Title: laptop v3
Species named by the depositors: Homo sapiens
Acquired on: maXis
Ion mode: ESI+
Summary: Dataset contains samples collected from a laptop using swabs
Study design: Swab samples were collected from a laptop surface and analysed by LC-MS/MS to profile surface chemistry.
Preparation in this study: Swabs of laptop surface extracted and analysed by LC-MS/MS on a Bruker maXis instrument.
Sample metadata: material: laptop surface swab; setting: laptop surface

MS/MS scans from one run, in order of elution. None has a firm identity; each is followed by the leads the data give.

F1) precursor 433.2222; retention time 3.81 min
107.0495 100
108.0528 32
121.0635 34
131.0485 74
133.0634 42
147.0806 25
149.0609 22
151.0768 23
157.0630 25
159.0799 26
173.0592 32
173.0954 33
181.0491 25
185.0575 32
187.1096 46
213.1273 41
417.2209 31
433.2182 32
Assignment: Ion C24H33O7+, likely [M+H]+ of C24H32O7; structure open.

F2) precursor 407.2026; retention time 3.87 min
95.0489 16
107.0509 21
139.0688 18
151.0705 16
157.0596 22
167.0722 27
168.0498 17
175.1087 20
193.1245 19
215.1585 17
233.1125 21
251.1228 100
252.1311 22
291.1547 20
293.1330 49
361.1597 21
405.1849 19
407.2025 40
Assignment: Neutral losses: C2H6O to 361.1597.

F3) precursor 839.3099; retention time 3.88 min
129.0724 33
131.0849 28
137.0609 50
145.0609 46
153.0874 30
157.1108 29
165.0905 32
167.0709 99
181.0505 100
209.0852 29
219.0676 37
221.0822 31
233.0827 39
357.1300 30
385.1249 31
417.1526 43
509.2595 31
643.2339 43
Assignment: Low-mass fragments fit 131.0849 C10H11+.

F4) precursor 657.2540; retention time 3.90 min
111.0824 6
137.0575 7
153.0516 11
155.0666 10
165.0509 6
181.0486 100 C9H9O4+
182.0520 7
184.0731 10
199.0625 7
207.0986 9
233.0781 8
235.0927 12
335.1870 8 C19H27O5+
349.1974 10
351.2167 7 C20H31O5+
367.2123 7 C20H31O6+
387.1436 8 C21H23O7+
415.1326 12
Assignment: Tentative composition C34H41O13+.

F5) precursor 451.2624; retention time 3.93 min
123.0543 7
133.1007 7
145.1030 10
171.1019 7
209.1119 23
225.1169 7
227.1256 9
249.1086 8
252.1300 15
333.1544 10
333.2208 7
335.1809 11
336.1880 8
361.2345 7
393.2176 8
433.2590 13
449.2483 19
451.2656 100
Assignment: Low-mass fragments fit 171.1019 C9H15O3+, 133.1007 C10H13+.

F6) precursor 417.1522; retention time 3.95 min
115.0543 21 C9H7+
119.0845 21 C9H11+
123.0443 18 C7H7O2+
131.0854 27 C10H11+
137.0968 20 C9H13O+
145.0644 42 C10H9O+
147.0768 18
148.0514 28 C9H8O2+•
156.0568 18 C11H8O+•
167.0701 100 C9H11O3+
167.1053 18
173.0590 41 C11H9O2+
181.0505 33 C9H9O4+
190.0623 41 C11H10O3+•
203.0610 21
205.0861 28 C12H13O3+
217.0874 46
315.0869 22 C17H15O6+
Assignment: Ion C22H25O8+, likely [M+H]+ of C22H24O8; structure open. This scan alone may not settle the call.
Possible structures (probability): Ciwujiatone, COc1cc(C(=O)C2COC(c3cc(OC)c(O)c(OC)c3)C2CO)cc(OC)c1O as [M+H-H2O]+ 7% | COc1cc(C2OCC3C(c4cc(OC)c5c(c4)OCO5)OCC23)cc(OC)c1O as [M+H]+ 6% | COc1cc(C2OCC3C(c4cc(OC)c(O)c(OC)c4)OCC23)cc(C=O)c1O as [M+H]+ 4% | something else 83%

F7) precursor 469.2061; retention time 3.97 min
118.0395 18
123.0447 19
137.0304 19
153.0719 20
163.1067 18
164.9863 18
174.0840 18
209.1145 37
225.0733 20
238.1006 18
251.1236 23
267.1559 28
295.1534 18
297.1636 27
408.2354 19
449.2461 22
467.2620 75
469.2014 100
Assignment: Low-mass fragments fit 163.1067 C6H15N2O3+, 123.0447 C7H7O2+, 118.0395 C6H4N3+.

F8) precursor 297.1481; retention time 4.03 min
152.0624 42 C12H8+•
153.0717 39
165.0696 100 C13H9+
167.0826 37
177.0682 43
178.0769 38 C14H10+•
181.0646 63 C13H9O+
189.0687 47
190.0783 50 C15H10+•
191.0856 52 C15H11+
194.0714 78 C14H10O+•
199.0747 60 C13H11O2+ (loss of C6H10O)
211.0764 83 C14H11O2+ (loss of C5H10O)
218.0730 60 C16H10O+•
219.0807 78 C16H11O+ (loss of C3H10O2)
223.0746 63 C15H11O2+ (loss of C4H10O)
237.0899 96 C16H13O2+ (loss of C3H8O)
279.1412 57
Assignment: Tentative composition C19H21O3+. This scan alone may not settle the call.

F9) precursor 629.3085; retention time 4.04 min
181.0463 13
181.0808 17
191.0718 17
195.0808 16 C14H11O+
199.0725 23
209.0816 19 C11H13O4+
211.0759 36 C14H11O2+
213.0908 13 C14H13O2+
223.0768 60
224.0769 17
237.0921 42 C16H13O2+
238.0929 27
251.1065 25 C17H15O2+
261.1280 16 C19H17O+
279.1380 100 C19H19O2+
280.1392 17
297.1476 57 C19H21O3+
298.1525 17
Assignment: The ion is C38H45O8+. This scan alone may not settle the call.

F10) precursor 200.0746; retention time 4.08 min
66.0568 7
74.8764 9
79.8875 9
89.8697 12
91.0543 100 C7H7+
92.0541 9
95.0860 7 C7H11+
97.9893 7
102.0441 6
106.9838 9
109.0132 8
114.0446 6
155.0142 8
156.0210 8
157.0037 6
158.0694 6
170.0902 9
184.1159 9
Assignment: Tentative composition C9H14NO2S+. Class: Benzene and substituted derivatives.

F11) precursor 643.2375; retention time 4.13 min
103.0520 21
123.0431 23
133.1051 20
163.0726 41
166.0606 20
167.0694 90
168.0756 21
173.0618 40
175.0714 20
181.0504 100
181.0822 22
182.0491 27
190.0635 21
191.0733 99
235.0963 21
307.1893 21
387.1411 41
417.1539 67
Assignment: Ion C33H39O13+, likely [M+H]+ of C33H38O13; structure open.

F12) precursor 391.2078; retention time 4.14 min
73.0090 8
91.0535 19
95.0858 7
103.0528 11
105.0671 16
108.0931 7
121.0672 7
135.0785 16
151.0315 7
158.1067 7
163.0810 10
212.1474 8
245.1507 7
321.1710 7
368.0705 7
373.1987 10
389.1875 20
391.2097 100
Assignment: Tentative composition C20H32NaO6+. This scan alone may not settle the call.

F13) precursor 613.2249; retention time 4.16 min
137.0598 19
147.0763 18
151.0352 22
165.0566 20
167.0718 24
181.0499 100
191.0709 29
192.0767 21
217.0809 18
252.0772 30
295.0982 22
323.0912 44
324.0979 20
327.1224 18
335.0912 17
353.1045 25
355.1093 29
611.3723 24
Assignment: Tentative composition C32H37O12+. This scan alone may not settle the call.

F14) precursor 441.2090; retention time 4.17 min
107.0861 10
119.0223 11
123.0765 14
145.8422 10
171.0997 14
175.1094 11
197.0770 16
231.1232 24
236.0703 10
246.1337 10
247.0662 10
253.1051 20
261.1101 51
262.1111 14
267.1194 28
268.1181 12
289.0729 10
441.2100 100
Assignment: Tentative composition C20H34NaO9+. This ion alone may not settle the call.

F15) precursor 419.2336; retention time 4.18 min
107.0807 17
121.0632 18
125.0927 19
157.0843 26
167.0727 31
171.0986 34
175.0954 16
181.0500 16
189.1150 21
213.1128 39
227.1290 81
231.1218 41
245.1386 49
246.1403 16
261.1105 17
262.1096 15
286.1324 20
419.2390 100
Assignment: Low-mass fragments fit 107.0807 C3H11N2O2+.

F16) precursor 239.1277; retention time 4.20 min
76.9450 5
94.9890 4
104.0221 5
105.0338 100 C7H5O+
106.0367 13
111.0678 5
124.0799 5
125.0631 5
126.9852 4
149.0684 5
150.0728 4
151.1294 5
163.0090 5
163.0764 25
164.0865 5
166.0300 4
180.1307 4
222.1540 4
Assignment: Ion C13H19O4+, likely [M+H]+ of C13H18O4; structure open. This scan alone may not settle the call.

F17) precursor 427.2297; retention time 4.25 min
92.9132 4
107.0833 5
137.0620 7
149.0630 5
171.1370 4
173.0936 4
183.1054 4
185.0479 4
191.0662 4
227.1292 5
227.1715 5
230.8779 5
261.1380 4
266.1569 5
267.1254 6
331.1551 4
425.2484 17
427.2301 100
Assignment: Tentative composition C20H36NaO8+. This ion alone may not settle the call.

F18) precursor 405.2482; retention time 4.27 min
97.1005 19 C7H13+
103.0520 12
105.0700 14 C8H9+
107.0844 42
125.0968 37 C8H13O+
153.0898 19
171.1011 83 C9H15O3+
172.1059 16
175.1106 14 C12H15O+
189.1089 16
217.1441 48 C11H21O4+
227.1272 71 C12H19O4+
228.1288 15
245.1399 100
246.1376 12
369.2261 25 C20H33O6+ (loss of 2 H2O)
387.2367 61 C20H35O7+ (loss of H2O)
388.2454 19
Assignment: Ion C20H37O8+, likely [M+H]+ of C20H36O8; structure open.

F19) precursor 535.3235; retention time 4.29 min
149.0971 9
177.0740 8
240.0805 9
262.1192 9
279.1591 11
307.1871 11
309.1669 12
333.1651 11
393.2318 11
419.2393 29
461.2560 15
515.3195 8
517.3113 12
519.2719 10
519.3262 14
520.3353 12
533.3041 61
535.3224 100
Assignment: Neutral losses: H2O to 517.3113, HF to 515.3195.

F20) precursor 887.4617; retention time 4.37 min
105.0652 4
119.0861 7 C9H11+
125.0610 4
125.0975 5
151.0709 5
157.1058 4
169.1018 4
177.0895 4
193.0879 4
211.0928 7 C9H16NaO4+
235.1334 4 C14H19O3+
245.1404 6
267.1228 10 C14H19O5+
349.1741 4
455.2236 100
456.2308 21
457.2256 10
477.2723 4 C23H41O10+
Assignment: Tentative composition C42H72NaO18+.

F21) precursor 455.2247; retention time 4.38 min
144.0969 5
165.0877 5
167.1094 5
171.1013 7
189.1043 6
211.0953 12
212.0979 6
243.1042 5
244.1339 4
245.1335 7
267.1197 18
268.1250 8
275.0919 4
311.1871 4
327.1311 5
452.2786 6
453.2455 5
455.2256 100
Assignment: Tentative composition C21H36NaO9+. This scan alone may not settle the call.

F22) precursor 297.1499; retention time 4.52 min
58.9869 9
93.0358 8
107.0492 100 C7H7O+
107.0845 14 C8H11+
108.0521 14
109.0682 8
110.9735 9
115.9766 11
123.0829 8
125.0587 9 C7H9O2+
137.0247 9
143.0628 9
147.0094 11
149.0999 9
156.1029 10
179.1126 9
213.0261 9
295.1826 11
Assignment: Tentative composition C19H21O3+.
Possible structures for C19H20O3 [M+H]+ (probability): Platyphyllenone, O=C(C=CCCc1ccc(O)cc1)CCc1ccc(O)cc1 10% | something else 90%

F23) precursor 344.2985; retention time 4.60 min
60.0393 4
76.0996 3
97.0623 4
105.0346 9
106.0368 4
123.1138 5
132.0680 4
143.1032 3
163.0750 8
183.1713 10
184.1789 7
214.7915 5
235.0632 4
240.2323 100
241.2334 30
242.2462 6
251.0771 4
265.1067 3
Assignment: Tentative composition C19H39N2O3+. The selected precursor is its M+1 isotope peak.

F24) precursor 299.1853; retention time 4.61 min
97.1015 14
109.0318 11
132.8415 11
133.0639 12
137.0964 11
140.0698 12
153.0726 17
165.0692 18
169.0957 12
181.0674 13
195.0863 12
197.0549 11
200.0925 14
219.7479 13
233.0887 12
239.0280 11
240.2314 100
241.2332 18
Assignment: Tentative composition C16H27O5+. Much of the strong signal is not assigned to this ion.

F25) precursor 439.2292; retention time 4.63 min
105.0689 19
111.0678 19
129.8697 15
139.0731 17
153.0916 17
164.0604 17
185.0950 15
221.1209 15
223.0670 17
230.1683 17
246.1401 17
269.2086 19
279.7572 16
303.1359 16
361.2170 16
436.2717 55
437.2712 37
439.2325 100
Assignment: No confident match or formula.
